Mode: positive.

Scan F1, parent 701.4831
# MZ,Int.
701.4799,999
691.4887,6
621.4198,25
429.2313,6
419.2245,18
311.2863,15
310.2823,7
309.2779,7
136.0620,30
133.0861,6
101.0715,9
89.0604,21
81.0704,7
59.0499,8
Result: The ion is C36H70NaO11+. This ion alone may not settle the call. tR 15.6 min.

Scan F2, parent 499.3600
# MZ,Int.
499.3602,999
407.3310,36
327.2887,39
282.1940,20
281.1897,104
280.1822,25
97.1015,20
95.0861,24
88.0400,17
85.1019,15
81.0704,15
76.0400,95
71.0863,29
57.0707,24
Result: Small ions: 97.1015 C7H13+, 95.0861 C7H11+, 88.0400 C3H6NO2+, 85.1019 C6H13+, 81.0704 C6H9+, 76.0400 C2H6NO2+, 71.0863 C5H11+, 57.0707 C4H9+. Formula: undetermined. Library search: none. tR 15.6 min.

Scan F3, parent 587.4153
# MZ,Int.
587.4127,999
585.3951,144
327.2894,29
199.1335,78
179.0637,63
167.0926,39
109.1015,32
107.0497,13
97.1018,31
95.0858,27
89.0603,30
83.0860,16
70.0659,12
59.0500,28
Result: Small ions: 109.1015 C8H13+, 107.0497 C7H7O+, 97.1018 C7H13+, 95.0858 C7H11+, 89.0603 C4H9O2+, 83.0860 C6H11+, 70.0659 C4H8N+, 59.0500 C3H7O+. Formula: undetermined. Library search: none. tR 15.6 min.

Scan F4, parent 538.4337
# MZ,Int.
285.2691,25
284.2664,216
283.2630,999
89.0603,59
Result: Likely CCCCCCCCCCCCCCCC(=O)OCCOCCOCCOCCOCCOCCO or a close isomer (C28H56O8, [M+NH4]+). Class: Fatty Acyls. tR 15.6 min.
Structure candidates for C28H56O8 [M+NH4]+, most likely first: CCCCCCCCCCCCCCCC(=O)OCCOCCOCCOCCOCCOCCO (72%); something else (28%)
Peaks: 283.2630 C18H35O2+

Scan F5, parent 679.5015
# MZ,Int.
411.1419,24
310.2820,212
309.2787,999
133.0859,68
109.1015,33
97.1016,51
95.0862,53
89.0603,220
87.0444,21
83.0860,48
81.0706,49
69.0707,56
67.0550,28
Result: Tentatively CCCCCCCCC=CCCCCCCCC(=O)OCCOCCOCCOCCOCCOCCOCCOCCOCCO or a related isomer (C36H70O11, [M+H]+). Class: Fatty Acyls. tR 15.6 min.
Structure candidates for C36H70O11 [M+H]+, most likely first: CCCCCCCCC=CCCCCCCCC(=O)OCCOCCOCCOCCOCCOCCOCCOCCOCCO (64%); something else (36%)
Peaks: 309.2787 C20H37O2+; 133.0859 C6H13O3+; 97.1016 C7H13+; 95.0862 C7H11+; 89.0603 C4H9O2+; 83.0860 C6H11+; 81.0706 C6H9+; 69.0707 C5H9+

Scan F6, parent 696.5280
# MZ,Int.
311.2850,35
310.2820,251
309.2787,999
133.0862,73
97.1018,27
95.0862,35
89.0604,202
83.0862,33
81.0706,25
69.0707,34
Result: Tentatively CCCCCCCCC=CCCCCCCCC(=O)OCCOCCOCCOCCOCCOCCOCCOCCOCCO or a related isomer (C36H70O11, [M+NH4]+). Class: Fatty Acyls. tR 15.7 min.
Structure candidates for C36H70O11 [M+NH4]+, most likely first: CCCCCCCCC=CCCCCCCCC(=O)OCCOCCOCCOCCOCCOCCOCCOCCOCCO (65%); something else (35%)
Peaks: 309.2787 C20H37O2+; 133.0862 C6H13O3+; 89.0604 C4H9O2+

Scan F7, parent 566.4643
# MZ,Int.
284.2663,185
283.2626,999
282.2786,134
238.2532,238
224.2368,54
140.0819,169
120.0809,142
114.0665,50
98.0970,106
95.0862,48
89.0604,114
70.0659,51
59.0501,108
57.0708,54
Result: Small ions: 140.0819 C6H10N3O+, 120.0809 C8H10N+, 98.0970 C6H12N+, 89.0604 C4H9O2+, 70.0659 C4H8N+. Formula: undetermined. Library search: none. tR 15.8 min.

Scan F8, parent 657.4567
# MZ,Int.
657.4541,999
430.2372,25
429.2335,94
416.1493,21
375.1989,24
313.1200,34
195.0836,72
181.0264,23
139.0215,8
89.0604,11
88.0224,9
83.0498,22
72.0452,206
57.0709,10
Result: The ion is C34H66NaO10+. This ion alone may not settle the call. tR 15.8 min.

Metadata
Organism: Theonella swinhoei
Acquired on: Q Exactive
Sample: material: whole sponge; strain: yellow chemotype
Dataset: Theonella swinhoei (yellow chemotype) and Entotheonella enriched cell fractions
